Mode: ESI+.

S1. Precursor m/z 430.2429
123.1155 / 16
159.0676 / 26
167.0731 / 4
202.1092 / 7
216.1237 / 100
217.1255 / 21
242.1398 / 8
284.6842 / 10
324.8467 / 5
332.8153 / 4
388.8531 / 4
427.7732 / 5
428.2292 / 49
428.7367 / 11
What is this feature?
[M+H]+ of C21H35NO8; best candidate, uncertain: COC(=O)CCC(=O)OCCN1C(C)(C)CC(OC(=O)CCC(=O)OC)CC1(C)C. Likely class: Carboxylic acids and derivatives. This scan alone may not settle the call. Retention 129 s.
Assigned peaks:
- 242.1398 C12H20NO4+
- 216.1237 C10H18NO4+
- 202.1092 C9H16NO4+
- 159.0676 C7H11O4+
Structure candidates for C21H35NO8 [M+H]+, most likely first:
- COC(=O)CCC(=O)OCCN1C(C)(C)CC(OC(=O)CCC(=O)OC)CC1(C)C (60%)
- none of these (40%)

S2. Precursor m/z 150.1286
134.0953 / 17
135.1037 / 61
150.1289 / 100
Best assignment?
Best ion formula, uncertain: C10H16N+. This scan alone may not settle the call. Retention 131 s.
Assigned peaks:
- 150.1289 precursor
- 134.0953 C9H12N+ loss of CH4

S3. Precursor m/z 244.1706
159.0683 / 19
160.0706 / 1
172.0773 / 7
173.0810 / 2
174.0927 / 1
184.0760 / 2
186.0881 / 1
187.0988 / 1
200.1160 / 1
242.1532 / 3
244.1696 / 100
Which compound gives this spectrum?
C16H22NO+; most likely C16H21NO as [M+H]+. No structure assigned. This scan alone may not settle the call. Retention 166 s.
Assigned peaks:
- 244.1696 precursor
- 174.0927 C11H12NO+ loss of C5H10
- 172.0773 C11H10NO+ loss of C5H12

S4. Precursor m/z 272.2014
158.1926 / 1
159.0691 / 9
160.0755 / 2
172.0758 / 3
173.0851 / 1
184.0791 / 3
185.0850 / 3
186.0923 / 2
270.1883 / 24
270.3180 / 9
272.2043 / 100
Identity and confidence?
Reads as calcium adduct ion (CaC14H32O2+). Retention 184 s.

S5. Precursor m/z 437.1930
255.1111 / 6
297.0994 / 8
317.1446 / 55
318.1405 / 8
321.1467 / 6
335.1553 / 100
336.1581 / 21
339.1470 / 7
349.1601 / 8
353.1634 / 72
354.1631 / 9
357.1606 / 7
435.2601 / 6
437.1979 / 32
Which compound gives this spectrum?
Best ion formula, uncertain: C22H25N6O4+. Retention 191 s.
Assigned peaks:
- 437.1979 precursor
- 353.1634 C19H21N4O3+ loss of C3H4N2O
- 339.1470 C18H19N4O3+ loss of C4H6N2O
- 335.1553 C19H19N4O2+
- 317.1446 C19H17N4O+
- 297.0994 C15H13N4O3+

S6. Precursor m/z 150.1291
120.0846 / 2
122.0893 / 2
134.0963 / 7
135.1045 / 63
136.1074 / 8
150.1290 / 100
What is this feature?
Best ion formula, uncertain: C10H16N+. Retention 206 s.
Assigned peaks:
- 150.1290 precursor
- 134.0963 C9H12N+ loss of CH4

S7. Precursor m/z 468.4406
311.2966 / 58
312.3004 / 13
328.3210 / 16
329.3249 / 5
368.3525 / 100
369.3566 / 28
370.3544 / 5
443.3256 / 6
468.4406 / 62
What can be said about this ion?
Tentatively CCCCCCCCCCCCCCCCCC(=O)OCCN1C(C)(C)CC(O)CC1(C)C or a related isomer (C29H57NO3, [M+H]+). Likely class: Fatty Acyls. Retention 222 s.
Assigned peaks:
- 468.4406 precursor
- 368.3525 C23H46NO2+
- 328.3210 C20H42NO2+
- 311.2966 C20H39O2+
Structure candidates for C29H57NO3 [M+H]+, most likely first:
- CCCCCCCCCCCCCCCCCC(=O)OCCN1C(C)(C)CC(O)CC1(C)C (61%)
- none of these (39%)

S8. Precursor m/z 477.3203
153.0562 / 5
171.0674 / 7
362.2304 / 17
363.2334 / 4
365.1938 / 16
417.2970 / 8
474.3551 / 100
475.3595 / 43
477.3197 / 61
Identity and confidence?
Best ion formula, uncertain: C26H46NaO6+. This scan alone may not settle the call. Some main peaks are unassigned, so the spectrum may be mixed. Retention 316 s.

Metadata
Listed for the study as a whole: unidentified soil organisms, unidentified plant colonizing microorganisms
Acquired on: micrOTOF-Q II
Preparation in this study: Swabs soaked in ethyl acetate used to sample plant surfaces and soil; extracts analysed by LC-MS on a micrOTOF-Q II.
Study design: A tomato plant grown in a garden was swabbed with ethyl acetate soaked swabs at stems, branches, leaves and surrounding soil.
Sample metadata: material: leaf swab; extract: ethyl acetate
Title: Tomato Plant 3D Swabs with controls
MassIVE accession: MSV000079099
